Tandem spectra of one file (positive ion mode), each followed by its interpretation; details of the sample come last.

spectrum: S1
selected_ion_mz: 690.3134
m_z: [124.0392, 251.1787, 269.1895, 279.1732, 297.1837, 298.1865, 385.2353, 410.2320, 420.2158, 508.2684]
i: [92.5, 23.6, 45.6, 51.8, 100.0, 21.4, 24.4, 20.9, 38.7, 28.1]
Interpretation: Composition C35H48NO13+; not identified further. A better scan would help confirm this. (p = 0.90). Eluted at 6.3 min.
Peaks:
251.1787: C19H23+
269.1895: C19H25O+
279.1732: C20H23O+
297.1837: C20H25O2+
385.2353: C24H33O4+
410.2320: C25H32NO4+
420.2158: C26H30NO4+

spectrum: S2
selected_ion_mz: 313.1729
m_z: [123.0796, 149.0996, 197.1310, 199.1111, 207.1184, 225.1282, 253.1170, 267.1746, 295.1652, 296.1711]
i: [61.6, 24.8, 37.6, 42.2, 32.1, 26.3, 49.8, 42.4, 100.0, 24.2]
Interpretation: Unknown. Eluted at 6.6 min.

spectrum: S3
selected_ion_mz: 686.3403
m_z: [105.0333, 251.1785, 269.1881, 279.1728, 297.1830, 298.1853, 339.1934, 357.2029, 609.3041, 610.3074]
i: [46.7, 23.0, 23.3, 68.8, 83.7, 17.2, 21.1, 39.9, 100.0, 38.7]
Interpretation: Tentative formulas, best first: C33H52NO14+, score 0.14. Eluted at 6.7 min.

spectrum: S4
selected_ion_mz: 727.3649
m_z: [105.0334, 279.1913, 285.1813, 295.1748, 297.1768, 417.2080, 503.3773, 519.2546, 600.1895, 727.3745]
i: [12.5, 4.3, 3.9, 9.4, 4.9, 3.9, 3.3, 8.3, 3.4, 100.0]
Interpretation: No annotation. Eluted at 6.7 min.

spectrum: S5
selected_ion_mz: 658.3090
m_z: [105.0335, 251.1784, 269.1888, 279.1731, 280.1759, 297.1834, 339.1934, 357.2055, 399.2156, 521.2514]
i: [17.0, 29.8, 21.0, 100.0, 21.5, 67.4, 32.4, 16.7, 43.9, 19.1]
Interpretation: Tentative formulas, best first: C31H48NO14+, score 0.17. Eluted at 6.5 min.

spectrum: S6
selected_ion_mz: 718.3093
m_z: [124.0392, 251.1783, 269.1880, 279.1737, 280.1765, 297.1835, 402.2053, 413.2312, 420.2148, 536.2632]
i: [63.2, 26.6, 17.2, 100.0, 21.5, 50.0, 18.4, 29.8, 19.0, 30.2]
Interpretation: Tentative formulas, best first: C36H48NO14+, score 0.08. Eluted at 6.6 min.

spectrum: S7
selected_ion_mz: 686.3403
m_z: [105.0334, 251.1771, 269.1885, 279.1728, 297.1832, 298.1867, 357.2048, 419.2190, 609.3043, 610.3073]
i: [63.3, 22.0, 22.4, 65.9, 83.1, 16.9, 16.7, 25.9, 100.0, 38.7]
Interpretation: Tentative formulas, best first: C33H52NO14+, score 0.15. Eluted at 6.8 min.

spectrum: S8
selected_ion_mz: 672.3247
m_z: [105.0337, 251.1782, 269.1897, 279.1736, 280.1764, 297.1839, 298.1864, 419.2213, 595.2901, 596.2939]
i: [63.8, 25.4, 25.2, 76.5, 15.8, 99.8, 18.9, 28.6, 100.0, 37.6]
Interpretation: Tentative formulas, best first: C32H50NO14+, score 0.25. Eluted at 6.3 min.

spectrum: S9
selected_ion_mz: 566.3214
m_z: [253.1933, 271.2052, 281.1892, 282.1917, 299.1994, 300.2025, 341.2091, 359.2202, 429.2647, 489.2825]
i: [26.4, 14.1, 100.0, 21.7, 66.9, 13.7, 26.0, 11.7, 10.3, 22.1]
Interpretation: Tentative formulas, best first: C30H49NO7P+, score 0.15. Eluted at 6.5 min.

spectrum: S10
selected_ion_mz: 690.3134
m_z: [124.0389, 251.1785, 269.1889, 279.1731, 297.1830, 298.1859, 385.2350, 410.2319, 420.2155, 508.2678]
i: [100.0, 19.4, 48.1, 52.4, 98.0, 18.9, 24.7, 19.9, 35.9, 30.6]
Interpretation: Composition C35H48NO13+; not identified further. A better scan would help confirm this. (p = 0.92). Eluted at 6.3 min.
Peaks:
251.1785: C19H23+
269.1889: C19H25O+
279.1731: C20H23O+
297.1830: C20H25O2+
385.2350: C24H33O4+
410.2319: C25H32NO4+
420.2155: C26H30NO4+
508.2678: C30H38NO6+

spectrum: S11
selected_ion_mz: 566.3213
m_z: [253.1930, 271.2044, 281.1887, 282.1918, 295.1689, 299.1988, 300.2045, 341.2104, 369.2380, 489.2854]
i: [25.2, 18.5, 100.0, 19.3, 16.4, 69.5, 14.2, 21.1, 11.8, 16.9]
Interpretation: Tentative formulas, best first: C30H49NO7P+, score 0.12. Eluted at 6.3 min.

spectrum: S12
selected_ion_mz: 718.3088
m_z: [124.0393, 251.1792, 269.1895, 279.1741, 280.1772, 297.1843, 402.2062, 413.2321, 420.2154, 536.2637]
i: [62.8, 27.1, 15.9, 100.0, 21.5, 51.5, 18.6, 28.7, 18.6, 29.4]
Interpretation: Tentative formulas, best first: C36H48NO14+, score 0.09. Eluted at 6.4 min.

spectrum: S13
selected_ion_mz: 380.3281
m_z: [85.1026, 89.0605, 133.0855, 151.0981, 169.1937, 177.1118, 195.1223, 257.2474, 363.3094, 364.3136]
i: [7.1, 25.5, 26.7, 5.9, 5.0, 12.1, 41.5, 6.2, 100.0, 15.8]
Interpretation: Fragments with one fitting formula: 169.1937 C12H25+, 89.0605 C4H9O2+, 85.1026 C6H13+. Commonly read as 89.0605 (polyethylene glycol unit), though other structures fit. Eluted at 6.4 min.

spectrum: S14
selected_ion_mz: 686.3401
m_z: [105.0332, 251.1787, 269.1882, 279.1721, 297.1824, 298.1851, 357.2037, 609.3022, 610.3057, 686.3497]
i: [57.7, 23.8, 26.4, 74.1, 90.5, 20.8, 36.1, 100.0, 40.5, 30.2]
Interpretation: Tentative formulas, best first: C33H52NO14+, score 0.15. Eluted at 6.7 min.

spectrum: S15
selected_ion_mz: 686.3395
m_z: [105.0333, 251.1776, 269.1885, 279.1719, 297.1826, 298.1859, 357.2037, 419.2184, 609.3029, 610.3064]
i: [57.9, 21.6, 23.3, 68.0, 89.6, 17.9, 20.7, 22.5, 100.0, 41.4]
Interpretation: Tentative formulas, best first: C33H52NO14+, score 0.18. Eluted at 6.8 min.

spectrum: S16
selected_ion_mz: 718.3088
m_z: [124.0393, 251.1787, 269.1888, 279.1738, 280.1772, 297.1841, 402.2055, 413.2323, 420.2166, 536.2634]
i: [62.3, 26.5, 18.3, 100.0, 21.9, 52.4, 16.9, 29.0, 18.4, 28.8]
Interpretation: Tentative formulas, best first: C36H48NO14+, score 0.09. Eluted at 6.4 min.

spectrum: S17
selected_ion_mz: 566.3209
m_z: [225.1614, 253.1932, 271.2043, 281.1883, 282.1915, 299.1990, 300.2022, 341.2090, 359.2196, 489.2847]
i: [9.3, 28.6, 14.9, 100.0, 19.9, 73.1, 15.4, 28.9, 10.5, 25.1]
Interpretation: Tentative formulas, best first: C30H49NO7P+, score 0.11. Eluted at 6.5 min.

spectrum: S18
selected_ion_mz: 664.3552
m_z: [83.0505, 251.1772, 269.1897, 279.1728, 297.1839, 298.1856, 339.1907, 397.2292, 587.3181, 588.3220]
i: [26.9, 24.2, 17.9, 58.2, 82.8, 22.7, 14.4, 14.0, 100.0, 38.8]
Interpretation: Ion formula probably C38H50NO9+. A better scan would help confirm this. (p = 0.57). Eluted at 6.7 min.
Peaks:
83.0505: C5H7O+
251.1772: C19H23+
269.1897: C19H25O+
279.1728: C20H23O+
297.1839: C20H25O2+
339.1907: C22H27O3+
587.3181: C33H47O9+ (loss of C5H3N)

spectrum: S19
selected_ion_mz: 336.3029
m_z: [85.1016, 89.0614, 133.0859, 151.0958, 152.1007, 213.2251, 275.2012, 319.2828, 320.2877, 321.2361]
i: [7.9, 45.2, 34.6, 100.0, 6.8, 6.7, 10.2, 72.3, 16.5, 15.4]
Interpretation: Fragments with one fitting formula: 89.0614 C4H9O2+, 85.1016 C6H13+. Commonly read as 89.0614 (polyethylene glycol unit), though other structures fit. Eluted at 6.4 min.

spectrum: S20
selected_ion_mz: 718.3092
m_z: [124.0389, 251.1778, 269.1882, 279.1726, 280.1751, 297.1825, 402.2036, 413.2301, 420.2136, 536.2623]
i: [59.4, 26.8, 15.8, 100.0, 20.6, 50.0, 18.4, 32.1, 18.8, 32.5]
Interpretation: Tentative formulas, best first: C36H48NO14+, score 0.09. Eluted at 6.7 min.

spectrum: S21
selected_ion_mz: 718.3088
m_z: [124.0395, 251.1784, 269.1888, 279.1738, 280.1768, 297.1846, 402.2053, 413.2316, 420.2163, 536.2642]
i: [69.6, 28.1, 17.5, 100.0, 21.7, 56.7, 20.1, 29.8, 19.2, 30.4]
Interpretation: Tentative formulas, best first: C36H48NO14+, score 0.09. Eluted at 6.5 min.

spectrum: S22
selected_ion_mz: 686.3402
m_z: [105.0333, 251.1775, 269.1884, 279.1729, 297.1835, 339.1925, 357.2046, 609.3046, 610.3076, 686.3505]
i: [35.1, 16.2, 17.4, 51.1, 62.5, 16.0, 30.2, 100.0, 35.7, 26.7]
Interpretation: Tentative formulas, best first: C33H52NO14+, score 0.14. Eluted at 6.6 min.

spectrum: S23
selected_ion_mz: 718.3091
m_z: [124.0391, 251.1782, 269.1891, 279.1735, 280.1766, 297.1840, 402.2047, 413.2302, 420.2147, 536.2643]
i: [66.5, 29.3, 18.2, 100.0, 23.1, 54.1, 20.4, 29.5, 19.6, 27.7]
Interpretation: Tentative formulas, best first: C36H48NO14+, score 0.08. Eluted at 6.5 min.

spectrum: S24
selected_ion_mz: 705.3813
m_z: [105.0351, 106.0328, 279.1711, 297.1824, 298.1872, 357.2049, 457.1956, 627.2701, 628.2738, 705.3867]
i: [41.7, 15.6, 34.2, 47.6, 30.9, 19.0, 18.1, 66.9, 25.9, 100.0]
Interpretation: No confident match or formula. Eluted at 6.2 min.

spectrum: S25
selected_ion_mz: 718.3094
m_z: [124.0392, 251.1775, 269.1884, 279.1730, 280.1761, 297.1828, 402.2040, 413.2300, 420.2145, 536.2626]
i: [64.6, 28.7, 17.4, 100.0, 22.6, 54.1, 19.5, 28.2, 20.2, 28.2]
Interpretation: Tentative formulas, best first: C36H48NO14+, score 0.09. Eluted at 6.7 min.

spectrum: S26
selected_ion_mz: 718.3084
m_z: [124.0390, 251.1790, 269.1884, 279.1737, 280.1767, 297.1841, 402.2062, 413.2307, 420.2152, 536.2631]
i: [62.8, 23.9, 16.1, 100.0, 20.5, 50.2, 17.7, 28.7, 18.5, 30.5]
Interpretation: Tentative formulas, best first: C36H48NO14+, score 0.10. Eluted at 6.4 min.

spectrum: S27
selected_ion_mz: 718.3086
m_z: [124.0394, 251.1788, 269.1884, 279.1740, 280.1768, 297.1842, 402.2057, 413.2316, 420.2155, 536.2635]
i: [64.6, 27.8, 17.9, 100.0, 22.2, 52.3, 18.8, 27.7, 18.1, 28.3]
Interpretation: Tentative formulas, best first: C36H48NO14+, score 0.09. Eluted at 6.4 min.

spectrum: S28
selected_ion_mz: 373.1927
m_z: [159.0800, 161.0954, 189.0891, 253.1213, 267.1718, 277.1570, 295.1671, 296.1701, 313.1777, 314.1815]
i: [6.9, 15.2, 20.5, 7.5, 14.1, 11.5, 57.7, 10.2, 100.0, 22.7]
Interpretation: Tentative formulas, best first: C22H30O3P+, score 0.15. Eluted at 6.8 min.

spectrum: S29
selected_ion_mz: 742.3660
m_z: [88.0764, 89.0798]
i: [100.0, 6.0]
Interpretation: Fragments with one fitting formula: 88.0764 C4H10NO+. Tentative formulas, best first: C36H56NO15+, score 0.12. Eluted at 6.2 min.

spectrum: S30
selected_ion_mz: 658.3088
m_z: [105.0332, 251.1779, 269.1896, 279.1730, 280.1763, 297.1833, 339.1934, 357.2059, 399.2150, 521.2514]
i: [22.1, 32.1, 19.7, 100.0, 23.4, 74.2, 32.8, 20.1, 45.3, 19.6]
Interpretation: Tentative formulas, best first: C31H48NO14+, score 0.17. Eluted at 6.5 min.

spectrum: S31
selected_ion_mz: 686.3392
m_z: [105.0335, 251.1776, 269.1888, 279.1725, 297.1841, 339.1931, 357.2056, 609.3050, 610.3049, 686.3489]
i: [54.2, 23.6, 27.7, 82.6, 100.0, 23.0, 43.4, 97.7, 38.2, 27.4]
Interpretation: Tentative formulas, best first: C33H52NO14+, score 0.17. Eluted at 6.4 min.

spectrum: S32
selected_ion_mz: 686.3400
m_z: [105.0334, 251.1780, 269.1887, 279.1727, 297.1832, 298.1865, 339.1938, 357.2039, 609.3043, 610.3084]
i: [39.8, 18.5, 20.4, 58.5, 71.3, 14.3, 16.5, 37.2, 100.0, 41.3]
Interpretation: Tentative formulas, best first: C33H52NO14+, score 0.16. Eluted at 6.6 min.

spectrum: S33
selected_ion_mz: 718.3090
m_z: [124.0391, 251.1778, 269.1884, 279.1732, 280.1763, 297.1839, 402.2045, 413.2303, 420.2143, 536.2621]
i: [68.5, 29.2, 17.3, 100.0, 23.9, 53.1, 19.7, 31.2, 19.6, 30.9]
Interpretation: Tentative formulas, best first: C36H48NO14+, score 0.08. Eluted at 6.6 min.

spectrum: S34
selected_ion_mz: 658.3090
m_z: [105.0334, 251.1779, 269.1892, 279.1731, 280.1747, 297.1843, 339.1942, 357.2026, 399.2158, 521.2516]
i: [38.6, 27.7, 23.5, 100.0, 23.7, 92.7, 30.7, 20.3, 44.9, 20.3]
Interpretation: Tentative formulas, best first: C31H48NO14+, score 0.19. Eluted at 6.3 min.

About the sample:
Source given for the study: eudicotyledons
Mass spectrometer: Maxis II q-TOF
Preparation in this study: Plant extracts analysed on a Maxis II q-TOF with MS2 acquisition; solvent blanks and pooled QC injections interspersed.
Study design: Untargeted LC-MS/MS profiling of various Euphorbia species and plant parts (stems, trunks, pools) with QC and solvent blank runs. The design compares species, with no intervention.
Material: stem
Project: Various plant parts
